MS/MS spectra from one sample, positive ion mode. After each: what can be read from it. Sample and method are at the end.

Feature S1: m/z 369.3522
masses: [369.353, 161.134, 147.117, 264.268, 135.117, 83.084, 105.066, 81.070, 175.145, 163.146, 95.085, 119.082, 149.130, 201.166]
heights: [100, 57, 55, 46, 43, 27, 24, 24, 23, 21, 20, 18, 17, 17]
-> Small ions: 147.117 C11H15+, 135.117 C10H15+, 81.070 C6H9+. Retention 5.3 min.

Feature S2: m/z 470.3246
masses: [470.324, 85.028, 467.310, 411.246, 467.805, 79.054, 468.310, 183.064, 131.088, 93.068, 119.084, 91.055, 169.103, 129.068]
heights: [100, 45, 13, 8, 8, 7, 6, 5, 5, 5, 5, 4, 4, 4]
assignment: ["C29H44NO4+ precursor", "C4H5O2+", null, null, null, "C6H7+", null, "C9H11O4+", null, null, null, "C7H7+", "C13H13+", null]
-> Tentative composition C29H44NO4+. A better scan would help confirm this. Confidence 0.74. Retention 5.5 min.

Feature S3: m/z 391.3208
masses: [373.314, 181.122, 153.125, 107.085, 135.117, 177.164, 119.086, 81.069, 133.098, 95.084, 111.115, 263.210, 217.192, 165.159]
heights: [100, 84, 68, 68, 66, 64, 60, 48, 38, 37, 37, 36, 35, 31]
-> Ion formula C25H43O3+; adduct and structure open. Retention 5.5 min.

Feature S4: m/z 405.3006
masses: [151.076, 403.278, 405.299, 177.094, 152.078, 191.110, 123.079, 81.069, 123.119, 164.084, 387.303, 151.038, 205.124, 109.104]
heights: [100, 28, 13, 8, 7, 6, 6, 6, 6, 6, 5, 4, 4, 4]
assignment: ["C9H11O2+", null, "C25H41O4+ precursor", null, null, null, null, null, null, null, null, "C8H7O3+", "C13H17O2+", null]
-> Tentative composition C25H41O4+. Confidence 0.55. Retention 5.6 min.
Chance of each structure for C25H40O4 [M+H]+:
- 11'-Carboxy-gamma-chromanol, Cc1c(O)cc2c(c1C)OC(C)(CCCC(C)CCCC(C)CCC(=O)O)CC2: 0.22
- methyl 2,4-dimethoxy-6-pentadec-8-enylbenzoate, CCCCCCC=CCCCCCCCc1cc(OC)cc(OC)c1C(=O)OC: 0.04
- not listed: 0.74

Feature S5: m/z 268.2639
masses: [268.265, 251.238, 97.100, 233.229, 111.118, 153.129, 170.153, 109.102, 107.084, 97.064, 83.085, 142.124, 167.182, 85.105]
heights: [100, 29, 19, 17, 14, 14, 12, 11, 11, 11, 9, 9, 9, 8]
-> Losses from the precursor: NH3 to 251.238. Small ions: 111.118 C8H15+, 109.102 C8H13+, 97.100 C7H13+, 83.085 C6H11+. Retention 5.7 min.

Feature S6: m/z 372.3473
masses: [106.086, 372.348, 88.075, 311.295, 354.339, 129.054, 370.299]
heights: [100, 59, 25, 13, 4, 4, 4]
assignment: ["C4H12NO2+", "C22H46NO3+ precursor", "C4H10NO+", "C20H39O2+", "C22H44NO2+", "C6H9O3+", null]
-> Likely N,N-bis(2-hydroxyethyl)octadecanamide, CCCCCCCCCCCCCCCCCC(=O)N(CCO)CCO or a close isomer (C22H45NO3, [M+H]+). Likely class: Fatty Acyls. Confidence 0.77. Retention 5.9 min.
Chance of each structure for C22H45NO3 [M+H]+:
- N,N-bis(2-hydroxyethyl)octadecanamide, CCCCCCCCCCCCCCCCCC(=O)N(CCO)CCO: 0.77
- not listed: 0.23

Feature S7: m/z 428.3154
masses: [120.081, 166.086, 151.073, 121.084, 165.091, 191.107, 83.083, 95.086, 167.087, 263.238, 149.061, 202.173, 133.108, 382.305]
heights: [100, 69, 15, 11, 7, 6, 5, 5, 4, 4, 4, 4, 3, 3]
assignment: ["C8H10N+", "C9H12NO2+", null, null, "C10H13O2+", "C12H15O2+", null, "C7H11+", null, "C18H31O+", null, null, null, null]
-> C27H42NO3+; most likely C27H41NO3 as [M+H]+. No structure assigned. Likely class: Carboxylic acids and derivatives. Confidence 0.95. Retention 5.9 min.

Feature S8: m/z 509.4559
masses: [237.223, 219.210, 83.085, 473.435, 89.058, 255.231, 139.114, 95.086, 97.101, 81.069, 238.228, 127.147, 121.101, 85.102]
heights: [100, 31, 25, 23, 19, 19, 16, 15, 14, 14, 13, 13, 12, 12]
assignment: ["C16H29O+", "C16H27+", "C6H11+", "C32H57O2+", null, "C16H31O2+", null, "C7H11+", "C7H13+", "C6H9+", null, null, "C9H13+", "C6H13+"]
-> Tentative composition C32H61O4+. Confidence 0.52. Retention 5.9 min.

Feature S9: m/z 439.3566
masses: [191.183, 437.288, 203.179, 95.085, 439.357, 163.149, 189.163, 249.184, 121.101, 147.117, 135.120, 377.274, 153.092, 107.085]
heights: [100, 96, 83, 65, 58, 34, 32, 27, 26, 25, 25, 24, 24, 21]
assignment: [null, null, "C15H23+", "C7H11+", "C30H47O2+ precursor", "C12H19+", "C14H21+", "C16H25O2+", "C9H13+", "C11H15+", null, null, "C9H13O2+", "C8H11+"]
-> Ion formula C30H47O2+; adduct and structure open. Likely class: Prenol lipids. Confidence 0.99. Retention 6.0 min.

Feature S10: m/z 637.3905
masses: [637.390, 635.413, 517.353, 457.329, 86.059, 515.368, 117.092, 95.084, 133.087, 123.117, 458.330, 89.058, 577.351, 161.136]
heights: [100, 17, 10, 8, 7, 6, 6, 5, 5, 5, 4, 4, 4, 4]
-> Losses from the precursor: C6H12O6 to 457.329. Small ions: 123.117 C9H15+, 117.092 C6H13O2+. Retention 6.0 min.

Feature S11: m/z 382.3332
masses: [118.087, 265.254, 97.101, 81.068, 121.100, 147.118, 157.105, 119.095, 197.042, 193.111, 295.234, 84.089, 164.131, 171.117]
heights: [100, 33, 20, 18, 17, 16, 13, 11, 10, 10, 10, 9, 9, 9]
assignment: ["C5H12NO2+", "C18H33O+", "C7H13+", null, null, "C11H15+", null, null, null, null, null, null, null, "C13H15+"]
-> A weak lead: FA 18:1 amide of valine, C23H43NO3, [M+H]+. Confidence 0.58. Retention 6.2 min.

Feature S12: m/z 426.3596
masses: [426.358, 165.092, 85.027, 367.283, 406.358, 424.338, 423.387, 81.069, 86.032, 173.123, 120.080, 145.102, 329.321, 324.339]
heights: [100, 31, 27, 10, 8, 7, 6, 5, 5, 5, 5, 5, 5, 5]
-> Small ions: 145.102 C11H13+. Retention 6.2 min.

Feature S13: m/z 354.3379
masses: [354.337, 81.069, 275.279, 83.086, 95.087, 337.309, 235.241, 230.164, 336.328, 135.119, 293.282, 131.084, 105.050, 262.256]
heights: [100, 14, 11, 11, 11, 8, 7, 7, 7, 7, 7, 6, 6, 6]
assignment: ["C22H44NO2+ precursor", "C6H9+", null, "C6H11+", "C7H11+", "C22H41O2+", "C17H31+", null, "C22H42NO+", null, "C20H37O+", "C10H11+", null, null]
-> A weak lead: NAE 20:1, C22H43NO2, [M+H]+. Confidence 0.58. Retention 6.2 min.

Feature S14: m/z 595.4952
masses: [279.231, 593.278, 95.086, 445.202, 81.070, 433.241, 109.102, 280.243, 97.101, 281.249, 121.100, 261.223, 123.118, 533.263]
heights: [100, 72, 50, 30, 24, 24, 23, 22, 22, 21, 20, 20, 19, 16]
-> Tentative composition C36H67O6+. Retention 6.3 min.

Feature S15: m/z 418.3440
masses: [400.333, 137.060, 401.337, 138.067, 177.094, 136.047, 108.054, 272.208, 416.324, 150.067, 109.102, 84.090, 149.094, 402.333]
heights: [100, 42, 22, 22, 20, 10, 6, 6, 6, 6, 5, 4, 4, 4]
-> Tentative formulas, best first: C25H44N3O2+ (53% of fragment height); C23H49NO3P+ (50% of fragment height). Top candidate: [M+H]+ of C25H43N3O2. If C25H44N3O2+: main product ions: 400.333 C25H42N3O+, 150.067 C7H8N3O+, 138.067 C6H8N3O+, 137.060 C8H9O2+, 109.102 C8H13+. Losses from the precursor: H2O to 400.333. Retention 6.3 min.

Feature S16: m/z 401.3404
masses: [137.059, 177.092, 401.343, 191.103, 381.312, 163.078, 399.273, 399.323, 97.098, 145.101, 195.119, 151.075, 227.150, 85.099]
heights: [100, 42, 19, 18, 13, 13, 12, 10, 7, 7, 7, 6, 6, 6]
assignment: ["C8H9O2+", "C11H13O2+", "C27H45O2+ precursor", null, null, null, null, null, null, "C11H13+", null, "C9H11O2+", null, null]
-> Tentative composition C27H45O2+. Confidence 0.83. Retention 6.4 min.
Chance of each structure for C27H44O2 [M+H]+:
- 2,8-dimethyl-2-(4,8,12-trimethyltridecyl)chromen-6-ol, Cc1cc(O)cc2c1OC(C)(CCCC(C)CCCC(C)CCCC(C)C)C=C2: 0.08
- CC(C)=CCCC(C)CCCC(C)CCCC1(C)CCc2cc(O)cc(C)c2O1: 0.04
- CC(=CCCC(C)CCCC1(C)CCc2cc(O)cc(C)c2O1)CCCC(C)C: 0.04
- not listed: 0.84

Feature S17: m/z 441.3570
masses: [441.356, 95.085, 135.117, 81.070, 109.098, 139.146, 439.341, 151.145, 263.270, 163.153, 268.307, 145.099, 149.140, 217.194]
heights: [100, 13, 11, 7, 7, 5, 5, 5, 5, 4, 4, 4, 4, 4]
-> Small ions: 149.140 C5H17N4O+, 135.117 C10H15+, 81.070 C6H9+. Retention 6.5 min.

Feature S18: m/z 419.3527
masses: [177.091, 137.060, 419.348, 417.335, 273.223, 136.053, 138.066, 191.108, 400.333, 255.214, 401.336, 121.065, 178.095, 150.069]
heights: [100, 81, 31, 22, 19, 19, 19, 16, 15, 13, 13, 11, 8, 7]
assignment: ["C11H13O2+", "C8H9O2+", "C27H47O3+ precursor", null, "C19H29O+", null, null, "C12H15O2+", null, null, null, "C8H9O+", null, null]
-> C27H47O3+; most likely C27H46O3 as [M+H]+. No structure assigned. Likely class: Prenol lipids. Confidence 0.90. Retention 6.5 min.
Chance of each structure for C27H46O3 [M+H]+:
- Cc1cc(O)cc2c1OC(C)(CCCC(C)CCCC(C)CCCC(C)CO)CC2: 0.30
- not listed: 0.70

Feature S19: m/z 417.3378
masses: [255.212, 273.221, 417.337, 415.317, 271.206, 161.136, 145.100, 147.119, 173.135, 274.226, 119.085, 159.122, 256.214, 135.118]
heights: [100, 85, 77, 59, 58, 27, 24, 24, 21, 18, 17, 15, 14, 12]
assignment: ["C19H27+", "C19H29O+", "C27H45O3+ precursor", null, "C19H27O+", null, "C11H13+", null, null, null, "C9H11+", null, null, "C10H15+"]
-> [M+H]+ of C27H44O3; a weak lead is Tigogenin, CC1CCC2(OC1)OC1CC3C4CCC5CC(O)CCC5(C)C4CCC3(C)C1C2C or something close to it. Confidence 0.56. Retention 6.6 min.
Chance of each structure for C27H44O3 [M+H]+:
- Tigogenin, CC1CCC2(OC1)OC1CC3C4CCC5CC(O)CCC5(C)C4CCC3(C)C1C2C: 0.05
- CC1=C(CCC(C)CO)OC2CC3C4CCC5CC(O)CCC5(C)C4CCC3(C)C12: 0.05
- CC1CCC2(OC1)OC1CC3C4CCC5CCC(O)CC5(C)C4CCC3(C)C1C2C: 0.05
- CC1COC(C2OC3CC4C5CCC6CC(O)CCC6(C)C5CCC4(C)C3C2C)C1: 0.03
- CC1CCC2(OC1)OC1CC3C4CCC5CCCCC5(C)C4CC(O)C3(C)C1C2C: 0.03
- not listed: 0.79

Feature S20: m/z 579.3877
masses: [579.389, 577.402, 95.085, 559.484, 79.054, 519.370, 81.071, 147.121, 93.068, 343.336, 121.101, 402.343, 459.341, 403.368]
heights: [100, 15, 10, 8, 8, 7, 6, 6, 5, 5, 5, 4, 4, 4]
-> Losses from the precursor: C2H4O2 to 519.370. Small ions: 121.101 C9H13+, 81.071 C6H9+. Retention 6.6 min.

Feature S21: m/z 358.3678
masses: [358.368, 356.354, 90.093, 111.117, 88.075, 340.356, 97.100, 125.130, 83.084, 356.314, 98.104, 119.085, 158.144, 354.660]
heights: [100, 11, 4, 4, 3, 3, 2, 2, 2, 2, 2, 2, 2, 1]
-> Tentative composition C22H48NO2+. Retention 6.8 min.

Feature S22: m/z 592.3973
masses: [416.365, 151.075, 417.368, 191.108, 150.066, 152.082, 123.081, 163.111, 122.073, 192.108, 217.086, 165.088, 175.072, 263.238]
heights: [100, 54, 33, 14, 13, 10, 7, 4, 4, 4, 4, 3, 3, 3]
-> Tentative formulas, best first: C32H54N3O7+ (91% of fragment height). Losses from the precursor: C6H8O6 to 416.365. Retention 6.8 min.

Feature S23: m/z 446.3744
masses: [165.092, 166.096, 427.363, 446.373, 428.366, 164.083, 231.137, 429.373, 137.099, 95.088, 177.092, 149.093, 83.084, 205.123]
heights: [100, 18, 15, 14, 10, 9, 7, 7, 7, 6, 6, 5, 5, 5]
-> Tentative formulas, best first: C27H48N3O2+ (59% of fragment height). Top candidate: [M+H]+ of C27H47N3O2. If C27H48N3O2+: peaks explained: 428.366 C27H46N3O+, 231.137 C15H19O2+, 205.123 C13H17O2+, 177.092 C11H13O2+, 165.092 C10H13O2+. Retention 7.1 min.

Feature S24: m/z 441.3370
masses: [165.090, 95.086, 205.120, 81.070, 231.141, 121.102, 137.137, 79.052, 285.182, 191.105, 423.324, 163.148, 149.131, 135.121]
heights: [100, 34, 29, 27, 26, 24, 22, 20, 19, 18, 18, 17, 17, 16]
assignment: ["C10H13O2+", "C7H11+", null, "C6H9+", null, "C9H13+", null, null, null, "C12H15O2+", "C29H43O2+", "C12H19+", null, null]
-> C29H45O3+; most likely C29H44O3 as [M+H]+. No structure assigned. Confidence 0.85. Retention 7.1 min.
Chance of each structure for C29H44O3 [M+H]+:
- Vatiquinone, CC(C)=CCCC(C)=CCCC(C)=CCCC(C)(O)CCC1=C(C)C(=O)C(C)=C(C)C1=O: 0.41
- 13'-hydroxy-alpha-tocotrienol, CC(=CCCC(C)=CCCC(C)=CCCC1(C)CCc2c(C)c(O)c(C)c(C)c2O1)CO: 0.04
- not listed: 0.55

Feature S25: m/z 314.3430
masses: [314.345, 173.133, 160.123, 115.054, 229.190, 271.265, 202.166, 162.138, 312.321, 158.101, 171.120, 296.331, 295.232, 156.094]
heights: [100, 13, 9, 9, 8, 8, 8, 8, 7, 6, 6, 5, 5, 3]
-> Losses from the precursor: H2O to 296.331. Retention 7.2 min.

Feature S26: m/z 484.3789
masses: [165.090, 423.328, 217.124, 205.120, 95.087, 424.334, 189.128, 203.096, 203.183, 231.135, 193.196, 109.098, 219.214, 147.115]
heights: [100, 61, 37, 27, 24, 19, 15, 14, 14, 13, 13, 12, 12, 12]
assignment: ["C10H13O2+", "C29H43O2+", "C14H17O2+", null, null, null, "C13H17O+", null, null, null, "C14H25+", null, null, null]
-> Tentative composition C31H50NO3+. Confidence 0.55. Retention 7.2 min.
Chance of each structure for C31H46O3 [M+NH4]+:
- COC(=O)C12CCC(C)(C)CC1C1=CCC3C4(C)C=CC(=O)C(C)(C)C4CCC3(C)C1(C)CC2: 0.14
- not listed: 0.86

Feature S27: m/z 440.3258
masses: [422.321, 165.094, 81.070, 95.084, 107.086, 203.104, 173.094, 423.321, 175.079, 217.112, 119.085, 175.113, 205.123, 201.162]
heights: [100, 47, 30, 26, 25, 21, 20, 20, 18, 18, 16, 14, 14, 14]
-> Small ions: 107.086 C8H11+, 81.070 C6H9+. Retention 7.4 min.

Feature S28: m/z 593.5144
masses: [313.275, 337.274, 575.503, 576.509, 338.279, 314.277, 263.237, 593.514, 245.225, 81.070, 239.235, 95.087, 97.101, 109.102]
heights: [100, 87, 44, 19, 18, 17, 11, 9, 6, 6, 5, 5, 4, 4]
assignment: ["C19H37O3+", "C21H37O3+", "C37H67O4+", null, null, null, "C18H31O+", "C37H69O5+ precursor", "C18H29+", "C6H9+", null, null, "C7H13+", "C8H13+"]
-> Tentative composition C37H69O5+. Retention 7.5 min.

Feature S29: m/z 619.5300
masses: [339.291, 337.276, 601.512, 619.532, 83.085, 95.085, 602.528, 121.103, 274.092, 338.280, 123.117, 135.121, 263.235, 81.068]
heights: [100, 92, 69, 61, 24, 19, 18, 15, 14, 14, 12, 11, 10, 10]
assignment: ["C21H39O3+", "C21H37O3+", null, "C39H71O5+ precursor", "C6H11+", "C7H11+", null, null, null, null, "C9H15+", null, "C18H31O+", null]
-> C39H71O5+; most likely C39H70O5 as [M+H]+. No structure assigned. Likely class: Glycerolipids. Confidence 0.90. Retention 7.5 min.

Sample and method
Organism or sample type: Homo sapiens
Acquired on: maXis
Preparation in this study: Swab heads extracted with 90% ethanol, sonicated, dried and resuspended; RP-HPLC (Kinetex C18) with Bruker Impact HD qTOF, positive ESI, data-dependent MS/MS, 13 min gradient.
Material: feces (swab extract)
Extract: 90% ethanol
Method: RP C18 LC-MS/MS positive, maXis qTOF
Project: AMG 500 antibiotics 09222016
